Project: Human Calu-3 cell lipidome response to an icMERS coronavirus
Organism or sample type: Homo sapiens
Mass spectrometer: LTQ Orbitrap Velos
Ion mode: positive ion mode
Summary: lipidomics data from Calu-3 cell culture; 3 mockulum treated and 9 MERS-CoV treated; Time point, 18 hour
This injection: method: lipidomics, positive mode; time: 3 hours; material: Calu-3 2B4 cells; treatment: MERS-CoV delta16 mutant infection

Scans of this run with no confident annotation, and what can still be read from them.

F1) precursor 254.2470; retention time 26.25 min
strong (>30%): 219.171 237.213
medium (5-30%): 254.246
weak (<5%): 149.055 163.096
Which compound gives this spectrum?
The ion is C16H32NO+. This scan alone may not settle the call. Much of the strong signal is not assigned to this ion.

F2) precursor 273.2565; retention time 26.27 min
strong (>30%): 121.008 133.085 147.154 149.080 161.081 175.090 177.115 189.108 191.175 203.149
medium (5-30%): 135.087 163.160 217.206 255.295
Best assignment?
The ion is C20H33+. This scan alone may not settle the call.

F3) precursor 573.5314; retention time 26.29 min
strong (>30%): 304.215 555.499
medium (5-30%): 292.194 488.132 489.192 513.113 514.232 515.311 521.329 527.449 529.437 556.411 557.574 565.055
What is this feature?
Best ion formula, uncertain: C35H70N2NaO2+. This ion alone may not settle the call.

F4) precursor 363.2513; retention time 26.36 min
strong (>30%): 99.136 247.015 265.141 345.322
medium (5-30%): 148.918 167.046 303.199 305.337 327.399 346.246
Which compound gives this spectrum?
Best ion formula, uncertain: C22H35O4+. This scan alone may not settle the call.

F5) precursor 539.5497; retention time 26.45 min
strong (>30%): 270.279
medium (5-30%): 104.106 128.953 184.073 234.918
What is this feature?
Best ion formula, uncertain: C34H71N2O2+.
Assigned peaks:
- 104.106 = C5H14NO+
- 270.279 = C17H36NO+

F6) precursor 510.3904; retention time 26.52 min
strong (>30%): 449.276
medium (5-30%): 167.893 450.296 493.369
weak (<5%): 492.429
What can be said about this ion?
Best ion formula, uncertain: C26H57NO6P+. Much of the strong signal is not assigned to this ion.

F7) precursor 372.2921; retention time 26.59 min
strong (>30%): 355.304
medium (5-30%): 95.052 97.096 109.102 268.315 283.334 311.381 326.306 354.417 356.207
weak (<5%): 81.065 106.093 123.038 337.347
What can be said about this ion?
The ion is C21H42NO2S+. This scan alone may not settle the call.

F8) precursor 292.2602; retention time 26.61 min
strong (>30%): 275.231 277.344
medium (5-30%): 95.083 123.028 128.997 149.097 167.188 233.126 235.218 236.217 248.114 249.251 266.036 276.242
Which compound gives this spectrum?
Best ion formula, uncertain: C17H35NNaO+. This ion alone may not settle the call.

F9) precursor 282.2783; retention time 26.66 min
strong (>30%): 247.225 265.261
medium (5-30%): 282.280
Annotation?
The ion is C18H36NO+. This scan alone may not settle the call. Much of the strong signal is not assigned to this ion.

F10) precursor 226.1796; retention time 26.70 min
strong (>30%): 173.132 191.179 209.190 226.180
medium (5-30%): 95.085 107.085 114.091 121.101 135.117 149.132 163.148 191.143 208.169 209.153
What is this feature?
The ion is C13H24NO2+. This scan alone may not settle the call.
Assigned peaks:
- 95.085 = C7H11+
- 107.085 = C8H11+
- 114.091 = C6H12NO+
- 121.101 = C9H13+
- 135.117 = C10H15+ (loss of C3H9NO2)
- 149.132 = C11H17+ (loss of C2H7NO2)
- 163.148 = C12H19+ (loss of CH5NO2)
- 173.132 = C13H17+ (loss of 2 H2O + NH3)
- 191.143 = C13H19O+ (loss of H2O + NH3)
- 208.169 = C13H22NO+ (loss of H2O)
- 209.153 = C13H21O2+ (loss of NH3)
- 226.180 = C13H24NO2+ precursor

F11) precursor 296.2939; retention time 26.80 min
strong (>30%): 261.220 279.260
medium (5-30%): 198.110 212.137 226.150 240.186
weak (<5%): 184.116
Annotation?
The ion is C19H38NO+. This scan alone may not settle the call. Much of the strong signal is not assigned to this ion.

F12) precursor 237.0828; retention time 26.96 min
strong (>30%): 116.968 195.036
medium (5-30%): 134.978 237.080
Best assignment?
Reads as calcium adduct ion (CaC8H21O3S+).

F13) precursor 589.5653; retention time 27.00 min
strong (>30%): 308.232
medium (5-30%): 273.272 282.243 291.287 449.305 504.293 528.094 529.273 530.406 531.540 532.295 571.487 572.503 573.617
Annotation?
Best ion formula, uncertain: C38H73N2O2+. This scan alone may not settle the call. Much of the strong signal is not assigned to this ion.

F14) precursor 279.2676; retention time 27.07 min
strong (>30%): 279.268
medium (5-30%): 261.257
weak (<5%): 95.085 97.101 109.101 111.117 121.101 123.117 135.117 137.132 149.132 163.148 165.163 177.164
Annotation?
Tentatively the lipid FA 19:1 (C19H36O2, [M+H-H2O]+).
Assigned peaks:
- 95.085 = C7H11+
- 97.101 = C7H13+
- 109.101 = C8H13+
- 111.117 = C8H15+
- 121.101 = C9H13+
- 123.117 = C9H15+
- 135.117 = C10H15+
- 137.132 = C10H17+
- 149.132 = C11H17+
- 163.148 = C12H19+
- 165.163 = C12H21+
- 177.164 = C13H21+
- 261.257 = C19H33+ (loss of H2O)
- 279.268 = C19H35O+ precursor

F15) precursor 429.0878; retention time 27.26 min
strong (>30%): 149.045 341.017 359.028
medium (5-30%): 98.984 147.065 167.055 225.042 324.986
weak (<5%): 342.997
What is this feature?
Reads as siloxane background ion.

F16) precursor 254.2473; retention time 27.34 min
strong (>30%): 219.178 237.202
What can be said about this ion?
The ion is C16H32NO+. This scan alone may not settle the call. Much of the strong signal is not assigned to this ion.

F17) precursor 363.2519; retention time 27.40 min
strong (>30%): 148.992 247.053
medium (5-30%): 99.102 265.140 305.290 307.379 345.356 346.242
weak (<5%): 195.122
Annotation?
The ion is C22H35O4+. This scan alone may not settle the call. Much of the strong signal is not assigned to this ion.

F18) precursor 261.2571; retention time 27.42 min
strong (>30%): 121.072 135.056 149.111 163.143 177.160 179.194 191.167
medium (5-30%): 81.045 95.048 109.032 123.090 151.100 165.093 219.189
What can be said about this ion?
The ion is C19H33+. This scan alone may not settle the call. Much of the strong signal is not assigned to this ion.

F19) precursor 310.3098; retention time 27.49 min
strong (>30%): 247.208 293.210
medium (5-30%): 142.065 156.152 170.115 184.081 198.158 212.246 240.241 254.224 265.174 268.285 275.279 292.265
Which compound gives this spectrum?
Best ion formula, uncertain: C20H40NO+. This scan alone may not settle the call.

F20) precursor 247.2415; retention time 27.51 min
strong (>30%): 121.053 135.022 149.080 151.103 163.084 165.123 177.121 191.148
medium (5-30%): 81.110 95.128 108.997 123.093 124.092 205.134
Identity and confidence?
The ion is C18H31+. This scan alone may not settle the call. Much of the strong signal is not assigned to this ion.

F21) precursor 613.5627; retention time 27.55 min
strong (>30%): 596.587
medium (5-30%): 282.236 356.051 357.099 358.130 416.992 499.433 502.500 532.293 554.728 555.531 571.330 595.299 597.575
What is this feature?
Best ion formula, uncertain: C38H74N2NaO2+. This ion alone may not settle the call. Much of the strong signal is not assigned to this ion.

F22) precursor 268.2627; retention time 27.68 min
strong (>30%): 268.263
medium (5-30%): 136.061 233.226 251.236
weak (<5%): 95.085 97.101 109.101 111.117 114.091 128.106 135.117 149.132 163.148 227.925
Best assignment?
Probably FA 17:1 amide, C17H33NO, as [M+H]+.
Assigned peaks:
- 95.085 = C7H11+
- 97.101 = C7H13+
- 109.101 = C8H13+
- 111.117 = C8H15+
- 114.091 = C6H12NO+
- 128.106 = C7H14NO+
- 135.117 = C10H15+
- 233.226 = C17H29+ (loss of H2O + NH3)
- 251.236 = C17H31O+ (loss of NH3)
- 268.263 = C17H34NO+ precursor

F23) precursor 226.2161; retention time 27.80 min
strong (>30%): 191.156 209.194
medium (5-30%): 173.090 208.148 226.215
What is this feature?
The ion is C14H28NO+. This scan alone may not settle the call. Much of the strong signal is not assigned to this ion.

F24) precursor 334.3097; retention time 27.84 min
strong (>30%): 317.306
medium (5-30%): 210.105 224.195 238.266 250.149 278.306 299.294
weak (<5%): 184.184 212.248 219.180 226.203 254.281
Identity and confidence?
Best ion formula, uncertain: C22H40NO+.

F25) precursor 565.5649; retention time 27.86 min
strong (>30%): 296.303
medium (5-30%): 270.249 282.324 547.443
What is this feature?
The ion is C36H73N2O2+. This scan alone may not settle the call. Much of the strong signal is not assigned to this ion.

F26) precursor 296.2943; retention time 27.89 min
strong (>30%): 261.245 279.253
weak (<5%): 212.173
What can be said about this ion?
The ion is C19H38NO+. This scan alone may not settle the call.

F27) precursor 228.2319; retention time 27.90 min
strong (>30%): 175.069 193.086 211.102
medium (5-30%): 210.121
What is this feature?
Best ion formula, uncertain: C14H30NO+. This scan alone may not settle the call. Much of the strong signal is not assigned to this ion.

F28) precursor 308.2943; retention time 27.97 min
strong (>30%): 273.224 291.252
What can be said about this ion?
The ion is C20H38NO+. This scan alone may not settle the call. Much of the strong signal is not assigned to this ion.

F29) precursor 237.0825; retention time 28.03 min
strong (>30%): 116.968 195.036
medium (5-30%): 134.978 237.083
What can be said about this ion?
Reads as calcium adduct ion (CaC8H21O3S+).
